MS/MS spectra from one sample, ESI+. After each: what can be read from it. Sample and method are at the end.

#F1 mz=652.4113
  87.0434 [13] [C4H7O2+]
  89.0590 [89] [C4H9O2+ from *CCOCCO]
  107.0696 [9] [C4H11O3+ from *OCCOCCO]
  117.0539 [4]
  130.0853 [4]
  131.0696 [7] [C6H11O3+]
  133.0852 [100] [C6H13O3+ from *CCOCCOCCO]
  149.1161 [10] [C7H17O3+]
  175.0955 [4] [C8H15O4+]
  177.1110 [18] [C8H17O4+ from *CCOCCOCCOCCO]
-> Likely HO-PEG14-OH, OCCOCCOCCOCCOCCOCCOCCOCCOCCOCCOCCOCCOCCOCCO (C28H58O15, [M+NH4]+). (p = 0.84). It comes off at 4.3 min.
Candidates for C28H58O15 [M+NH4]+, with the chance of each: 84% HO-PEG14-OH, OCCOCCOCCOCCOCCOCCOCCOCCOCCOCCOCCOCCOCCOCCO; 16% something else

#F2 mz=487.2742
  59.0490 [9] [C3H7O+]
  89.0593 [28] [C4H9O2+]
  107.0699 [8] [C4H11O3+]
  117.0539 [100] [C5H9O3+]
  133.0852 [19] [C6H13O3+]
  147.9158 [9]
  198.8013 [9]
  211.8642 [8]
  318.1754 [9]
  427.1417 [10]
-> [M+H]+ of C21H42O12; best candidate, uncertain: COC(=O)COCCOCCOCCOCCOCCOCCOCCOCCOCCO. Class: Carboxylic acids and derivatives. (p = 0.59). It comes off at 4.3 min.
Candidates for C21H42O12 [M+H]+, with the chance of each: 59% COC(=O)COCCOCCOCCOCCOCCOCCOCCOCCOCCO; 7% O=C(O)CCOCCOCCOCCOCCOCCOCCOCCOCCOCCO; 34% something else

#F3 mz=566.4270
  209.1638 [7] [C12H21N2O+]
  322.2480 [8] [C18H32N3O2+]
  435.3293 [4]
  453.3388 [2]
  548.4139 [7] [C30H54N5O4+ (H2O lost)]
  566.4250 [100] [C30H56N5O5+ (precursor)]
-> [M+H]+ of C30H55N5O5; best candidate, uncertain: O=C1CCCCCNC(=O)CCCCCNC(=O)CCCCCNC(=O)CCCCCNC(=O)CCCCCN1. Class: Lactams. (p = 0.64). It comes off at 4.3 min.
Candidates for C30H55N5O5 [M+H]+, with the chance of each: 64% O=C1CCCCCNC(=O)CCCCCNC(=O)CCCCCNC(=O)CCCCCNC(=O)CCCCCN1; 36% something else

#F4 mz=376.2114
  206.1169 [2] [C12H16NO2+]
  234.1478 [1] [C14H20NO2+]
  316.1884 [1] [C19H26NO3+ (C2H4O2 lost)]
  317.1555 [1]
  332.2198 [1] [C20H30NO3+ (CO2 lost)]
  358.2000 [3] [C21H28NO4+ (H2O lost)]
  359.2004 [1]
  376.2086 [100] [C21H30NO5+ (precursor)]
-> Likely formula C21H29NO5 ([M+H]+, ion C21H30NO5+). (p = 0.76). It comes off at 4.4 min.
Candidates for C21H29NO5 [M+H]+, with the chance of each: 46% CCC1C2C(CCCN3C(C4CCC(=O)O4)CCC23)OC12C=C(C)C(=O)O2; 54% something else

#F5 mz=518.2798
  59.0488 [4]
  89.0592 [4] [C4H9O2+]
  103.0385 [46] [C4H7O3+]
  103.0748 [5] [C5H11O2+]
  117.0541 [100] [C5H9O3+]
  118.0573 [4]
  133.0854 [6] [C6H13O3+]
  147.0647 [7] [C6H11O4+]
  161.0804 [14] [C7H13O4+]
  163.0961 [5] [C7H15O4+]
-> [M+NH4]+ of C21H40O13; best candidate, uncertain: COC(=O)COCCOCCOCCOCCOCCOCCOCCOCCOCC(=O)O. Class: Carboxylic acids and derivatives. (p = 0.67). It comes off at 4.4 min.
Candidates for C21H40O13 [M+NH4]+, with the chance of each: 67% COC(=O)COCCOCCOCCOCCOCCOCCOCCOCCOCC(=O)O; 33% something else

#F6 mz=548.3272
  59.0487 [3]
  87.0434 [7] [C4H7O2+]
  89.0592 [25] [C4H9O2+ from *CCOCCO]
  107.0697 [2]
  117.0540 [100] [C5H9O3+]
  131.0700 [2]
  133.0853 [28] [C6H13O3+ from *CCOCCOCCO]
  149.1165 [4]
  161.0803 [12] [C7H13O4+]
  177.1114 [6] [C8H17O4+ from *CCOCCOCCOCCO]
-> Likely COC(=O)COCCOCCOCCOCCOCCOCCOCCOCCOCCOCCO (C23H46O13, [M+NH4]+). (p = 0.73). It comes off at 4.5 min.
Candidates for C23H46O13 [M+NH4]+, with the chance of each: 73% COC(=O)COCCOCCOCCOCCOCCOCCOCCOCCOCCOCCO; 4% O=C(O)CCOCCOCCOCCOCCOCCOCCOCCOCCOCCOCCO; 23% something else

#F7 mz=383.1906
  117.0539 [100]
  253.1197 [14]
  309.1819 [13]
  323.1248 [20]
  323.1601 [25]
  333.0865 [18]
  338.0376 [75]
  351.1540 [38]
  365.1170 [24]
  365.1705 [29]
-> Ion formula C16H31O10+; adduct and structure open. This scan alone may not settle the call. It comes off at 4.5 min.

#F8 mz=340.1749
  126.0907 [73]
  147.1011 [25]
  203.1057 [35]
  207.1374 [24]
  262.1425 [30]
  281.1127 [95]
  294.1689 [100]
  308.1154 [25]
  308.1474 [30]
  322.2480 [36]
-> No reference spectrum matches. No confident formula. Precursor loses CH4O to 308.1474, CH2O2 to 294.1689. Small ions: 147.1011 C7H15O3+, 126.0907 C7H12NO+. It comes off at 4.5 min.

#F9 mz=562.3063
  59.0487 [5] [C3H7O+]
  89.0591 [5] [C4H9O2+]
  103.0383 [48] [C4H7O3+]
  103.0746 [5] [C5H11O2+]
  117.0540 [100] [C5H9O3+]
  118.0573 [7]
  133.0853 [7] [C6H13O3+]
  147.0645 [7] [C6H11O4+]
  161.0801 [13] [C7H13O4+]
  163.0958 [6] [C7H15O4+]
-> [M+NH4]+ of C23H44O14; best candidate, uncertain: COC(=O)COCCOCCOCCOCCOCCOCCOCCOCCOCCOCC(=O)O. (p = 0.63). It comes off at 4.5 min.
Candidates for C23H44O14 [M+NH4]+, with the chance of each: 63% COC(=O)COCCOCCOCCOCCOCCOCCOCCOCCOCCOCC(=O)O; 37% something else

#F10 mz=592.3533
  59.0487 [5] [C3H7O+]
  87.0435 [8] [C4H7O2+]
  89.0591 [26] [C4H9O2+ from *CCOCCO]
  117.0539 [100] [C5H9O3+]
  118.0572 [4]
  131.0696 [3]
  133.0853 [29] [C6H13O3+ from *CCOCCOCCO]
  149.1163 [3]
  161.0800 [11] [C7H13O4+]
  177.1114 [6] [C8H17O4+ from *CCOCCOCCOCCO]
-> Likely COC(=O)COCCOCCOCCOCCOCCOCCOCCOCCOCCOCCOCCO (C25H50O14, [M+NH4]+). (p = 0.73). It comes off at 4.6 min.
Candidates for C25H50O14 [M+NH4]+, with the chance of each: 73% COC(=O)COCCOCCOCCOCCOCCOCCOCCOCCOCCOCCOCCO; 27% something else

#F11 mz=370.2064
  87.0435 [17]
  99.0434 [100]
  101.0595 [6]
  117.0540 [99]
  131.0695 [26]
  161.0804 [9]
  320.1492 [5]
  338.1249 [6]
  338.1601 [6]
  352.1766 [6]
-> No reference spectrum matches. Ranked ion formulas (unconfirmed): C15H32NO9+, score 0.65. If C15H32NO9+: peaks explained: 161.0804 C7H13O4+, 131.0695 C6H11O3+, 117.0540 C5H9O3+, 101.0595 C5H9O2+, 99.0434 C5H7O2+, 87.0435 C4H7O2+. It comes off at 4.7 min.

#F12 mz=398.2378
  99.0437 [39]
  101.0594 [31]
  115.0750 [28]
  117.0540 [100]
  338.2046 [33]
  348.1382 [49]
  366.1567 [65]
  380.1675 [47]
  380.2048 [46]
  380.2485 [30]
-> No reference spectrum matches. No confident formula. Small ions: 117.0540 C5H9O3+, 115.0750 C6H11O2+, 101.0594 C5H9O2+, 99.0437 C5H7O2+. It comes off at 4.7 min.

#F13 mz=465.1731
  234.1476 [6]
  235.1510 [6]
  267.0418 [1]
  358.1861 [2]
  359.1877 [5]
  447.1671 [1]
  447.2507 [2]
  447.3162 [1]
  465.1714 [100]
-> Tentative composition C18H34KO11+. This ion alone may not settle the call. It comes off at 4.7 min.

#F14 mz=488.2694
  87.0435 [31] [C4H7O2+]
  89.0589 [17] [C4H9O2+]
  101.0592 [43] [C5H9O2+]
  103.0384 [48] [C4H7O3+]
  117.0540 [100] [C5H9O3+]
  131.0694 [29] [C6H11O3+]
  133.0856 [29] [C6H13O3+]
  331.1271 [67]
  345.1439 [26]
  470.1727 [24]
-> Likely formula C20H38O12 ([M+NH4]+, ion C20H42NO12+). (p = 0.76). It comes off at 4.8 min.
Candidates for C20H38O12 [M+NH4]+, with the chance of each: 38% O=C(O)CCOCCOCCOCCOCCOCCOCCOCCOCCC(=O)O; 11% COC(=O)COCCOCCOCCOCCOCCOCCOCCOCCC(=O)O; 4% COC(=O)COCCOCCOCCOCCOCCOCCOCCOCC(=O)OC; 3% COC(=O)CCOCCOCCOCCOCCOCCOCCOCCOCC(=O)O; 44% something else

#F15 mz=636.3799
  59.0487 [4] [C3H7O+]
  87.0434 [9] [C4H7O2+]
  89.0591 [27] [C4H9O2+ from *CCOCCO]
  117.0540 [100] [C5H9O3+]
  131.0697 [3]
  133.0853 [28] [C6H13O3+ from *CCOCCOCCO]
  149.1169 [5] [C7H17O3+]
  161.0802 [11] [C7H13O4+]
  177.1115 [5] [C8H17O4+ from *CCOCCOCCOCCO]
  271.0588 [6] [C15H11O5+]
-> Likely COC(=O)COCCOCCOCCOCCOCCOCCOCCOCCOCCOCCOCCOCCO (C27H54O15, [M+NH4]+). Class: Carboxylic acids and derivatives. (p = 0.74). It comes off at 4.8 min.
Candidates for C27H54O15 [M+NH4]+, with the chance of each: 74% COC(=O)COCCOCCOCCOCCOCCOCCOCCOCCOCCOCCOCCOCCO; 6% O=C(O)CCOCCOCCOCCOCCOCCOCCOCCOCCOCCOCCOCCOCCO; 20% something else

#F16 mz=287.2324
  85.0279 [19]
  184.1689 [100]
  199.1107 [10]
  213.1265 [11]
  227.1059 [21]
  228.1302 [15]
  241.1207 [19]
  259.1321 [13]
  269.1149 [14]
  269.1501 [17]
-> Tentative composition C15H31N2O3+. This scan alone may not settle the call. It comes off at 4.8 min.

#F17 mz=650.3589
  59.0487 [6] [C3H7O+]
  87.0436 [10] [C4H7O2+]
  89.0591 [10] [C4H9O2+]
  103.0383 [52] [C4H7O3+]
  103.0742 [5] [C5H11O2+]
  117.0540 [100] [C5H9O3+ from *CCOCC(=O)OC]
  133.0850 [13] [C6H13O3+]
  147.0637 [5] [C6H11O4+]
  161.0802 [10] [C7H13O4+ from *CCOCCOCC(=O)OC]
  163.0946 [7]
-> Likely COC(=O)COCCOCCOCCOCCOCCOCCOCCOCCOCCOCCOCCOCC(=O)O (C27H52O16, [M+NH4]+). (p = 0.70). It comes off at 4.9 min.
Candidates for C27H52O16 [M+NH4]+, with the chance of each: 70% COC(=O)COCCOCCOCCOCCOCCOCCOCCOCCOCCOCCOCCOCC(=O)O; 30% something else

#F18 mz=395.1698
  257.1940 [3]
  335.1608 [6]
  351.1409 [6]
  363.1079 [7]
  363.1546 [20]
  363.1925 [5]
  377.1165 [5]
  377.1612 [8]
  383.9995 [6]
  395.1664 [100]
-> Ion formula C20H27O8+; adduct and structure open. This scan alone may not settle the call. It comes off at 4.9 min.

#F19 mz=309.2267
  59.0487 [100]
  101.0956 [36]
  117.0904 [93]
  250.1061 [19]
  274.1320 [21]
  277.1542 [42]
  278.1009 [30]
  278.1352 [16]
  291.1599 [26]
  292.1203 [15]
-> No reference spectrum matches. No confident formula. Small ions: 117.0904 C6H13O2+, 101.0956 C6H13O+, 59.0487 C3H7O+. It comes off at 5.0 min.

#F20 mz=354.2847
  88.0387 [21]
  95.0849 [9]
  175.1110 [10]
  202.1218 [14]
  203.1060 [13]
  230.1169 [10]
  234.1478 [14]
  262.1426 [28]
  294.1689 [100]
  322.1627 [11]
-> Ion formula C17H40NO6+; adduct and structure open. This scan alone may not settle the call. Much of the strong signal is not assigned to this ion. It comes off at 5.0 min.

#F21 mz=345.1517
  99.0435 [7] [C5H7O2+]
  213.0726 [5] [C8H14NaO5+]
  257.0622 [5] [C9H14NaO7+ (C5H12O lost)]
  273.1664 [72] [C12H26NaO5+ (C2O3 lost)]
  274.1697 [8]
  345.1505 [100] [C14H26NaO8+ (precursor)]
-> Tentative composition C14H26NaO8+. (p = 0.78). It comes off at 5.0 min.

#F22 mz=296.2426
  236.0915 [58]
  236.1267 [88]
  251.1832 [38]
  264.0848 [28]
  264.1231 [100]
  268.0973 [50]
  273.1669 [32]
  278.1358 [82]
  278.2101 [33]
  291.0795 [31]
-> Ion formula C14H34NO5+; adduct and structure open. This scan alone may not settle the call. It comes off at 5.1 min.

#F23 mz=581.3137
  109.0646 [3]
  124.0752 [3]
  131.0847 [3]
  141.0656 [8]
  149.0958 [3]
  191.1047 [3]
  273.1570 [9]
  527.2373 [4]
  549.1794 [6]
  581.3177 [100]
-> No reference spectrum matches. No confident formula. Small ions: 149.0958 C10H13O+, 141.0656 C6H9N2O2+, 131.0847 C10H11+, 124.0752 C7H10NO+, 109.0646 C7H9O+. It comes off at 5.1 min.

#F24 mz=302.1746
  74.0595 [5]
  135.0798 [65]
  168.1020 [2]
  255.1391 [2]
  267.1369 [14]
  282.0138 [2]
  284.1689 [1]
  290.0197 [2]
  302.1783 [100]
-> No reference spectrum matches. Ranked ion formulas (unconfirmed): C18H24NO3+, score 0.81. The first would be C18H23NO3 as [M+H]+. If C18H24NO3+: main product ions: 267.1369 C18H19O2+, 135.0798 C9H11O+, 74.0595 C3H8NO+. Precursor loses H2O + NH3 to 267.1369. It comes off at 5.2 min.

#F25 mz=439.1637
  178.0760 [3]
  192.0798 [17] [C14H10N+]
  207.0907 [100] [C14H11N2+]
  235.0965 [19] [C14H11N4+]
  375.1353 [7]
  377.1585 [3]
  385.1744 [2]
  395.1676 [3]
  407.1334 [6]
  421.1485 [5]
-> Likely formula C22H23ClN6O2 ([M+H]+, ion C22H24ClN6O2+). Class: Azoles. (p = 0.92). It comes off at 5.3 min.
Candidates for C22H23ClN6O2 [M+H]+, with the chance of each: 18% CCCC(O)c1nc(Cl)c(CO)n1Cc1ccc(-c2ccccc2-c2nn[nH]n2)cc1; 13% CC(O)CCc1nc(Cl)c(CO)n1Cc1ccc(-c2ccccc2-c2nn[nH]n2)cc1; 6% CCCCc1nc(Cl)c(C(O)O)n1Cc1ccc(-c2ccccc2-c2nn[nH]n2)cc1; 63% something else

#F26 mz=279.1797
  73.0644 [89] [C4H9O+]
  87.0437 [10] [C4H7O2+]
  145.0856 [100] [C7H13O3+]
  201.0903 [6]
  205.0848 [4]
  219.0997 [10]
  219.1365 [5]
  233.1144 [6]
  247.0933 [7]
  261.1464 [6]
-> Likely formula C13H26O6 ([M+H]+, ion C13H27O6+). This scan alone may not settle the call. (p = 0.72). It comes off at 5.3 min.

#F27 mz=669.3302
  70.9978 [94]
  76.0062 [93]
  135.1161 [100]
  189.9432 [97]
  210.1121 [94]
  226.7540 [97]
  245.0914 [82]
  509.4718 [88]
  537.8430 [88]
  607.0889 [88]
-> Ion formula C28H54NaO16+; adduct and structure open. This ion alone may not settle the call. It comes off at 5.5 min.

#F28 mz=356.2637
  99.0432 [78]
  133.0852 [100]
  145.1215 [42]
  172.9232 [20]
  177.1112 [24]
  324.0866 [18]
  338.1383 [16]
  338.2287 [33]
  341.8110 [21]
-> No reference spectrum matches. No confident formula. Small ions: 145.1215 C8H17O2+, 133.0852 C6H13O3+, 99.0432 C5H7O2+. Often a marker: 133.0852 (polyethylene glycol unit); isomers are possible. It comes off at 5.5 min.

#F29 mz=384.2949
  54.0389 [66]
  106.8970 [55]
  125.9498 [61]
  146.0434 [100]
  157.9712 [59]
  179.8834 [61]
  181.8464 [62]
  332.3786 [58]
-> Ion formula C18H42NO7+; adduct and structure open. This scan alone may not settle the call. It comes off at 5.5 min.

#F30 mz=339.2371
  89.0591 [100] [C4H9O2+]
  101.0954 [13] [C6H13O+]
  107.0698 [8] [C4H11O3+]
  133.0853 [52] [C6H13O3+]
  145.1216 [15] [C8H17O2+]
  149.1165 [19] [C7H17O3+]
  177.1116 [10] [C8H17O4+]
  279.0995 [9]
  307.1633 [9]
  339.2330 [29] [C16H35O7+ (precursor)]
-> [M+H]+ of C16H34O7; best candidate, uncertain: CCCCOCCOCCOCCOCCOCCOCCO. (p = 0.62). It comes off at 5.5 min.
Candidates for C16H34O7 [M+H]+, with the chance of each: 62% CCCCOCCOCCOCCOCCOCCOCCO; 4% CCC(C)C(O)COCCOCCOCCOCCOCCO; 34% something else

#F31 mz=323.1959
  73.0643 [5] [C4H9O+]
  83.0850 [8] [C6H11+]
  126.0907 [70] [C7H12NO+]
  131.0697 [9] [C6H11O3+]
  166.0855 [35] [C9H12NO2+]
  198.1115 [8] [C10H16NO3+]
  235.1294 [5]
  263.1220 [5]
  291.1691 [100] [C16H23N2O3+ (CH4O lost)]
  323.1927 [11] [C17H27N2O4+ (precursor)]
-> Ion formula C17H27N2O4+; adduct and structure open. This scan alone may not settle the call. (p = 0.94). It comes off at 5.6 min.

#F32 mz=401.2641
  114.0907 [32] [C6H12NO+]
  129.0905 [3]
  146.1174 [7] [C7H16NO2+]
  223.1441 [2]
  228.1590 [2]
  241.1907 [3]
  242.1741 [100] [C13H24NO3+]
  259.2000 [11] [C13H27N2O3+]
  329.1924 [6]
  369.2363 [7] [C19H33N2O5+ (CH4O lost)]
-> [M+H]+ of C20H36N2O6; a weak lead is COC(=O)CCCCCNC(=O)CCCCC(=O)NCCCCCC(=O)OC or something close to it. (p = 0.52). It comes off at 5.6 min.

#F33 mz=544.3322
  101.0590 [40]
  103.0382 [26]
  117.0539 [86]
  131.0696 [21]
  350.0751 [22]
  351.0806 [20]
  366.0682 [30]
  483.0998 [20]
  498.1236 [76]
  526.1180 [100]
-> Tentative composition C24H50NO12+. Much of the strong signal is not assigned to this ion. It comes off at 5.7 min.

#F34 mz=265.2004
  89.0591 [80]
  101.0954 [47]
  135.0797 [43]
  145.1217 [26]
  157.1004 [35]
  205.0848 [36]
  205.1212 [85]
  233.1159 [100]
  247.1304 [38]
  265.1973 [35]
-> Tentative composition C13H29O5+. This scan alone may not settle the call. It comes off at 5.7 min.

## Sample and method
Source given for the study: environmental samples
Instrument: LTQ Orbitrap Elite
Latitude and longitude as deposited: 32.58 N, 117.14 W
Extract: PPL solid-phase extraction
Setting: pier ocean water
Site: Imperial Beach
Material: seawater or river water
Method: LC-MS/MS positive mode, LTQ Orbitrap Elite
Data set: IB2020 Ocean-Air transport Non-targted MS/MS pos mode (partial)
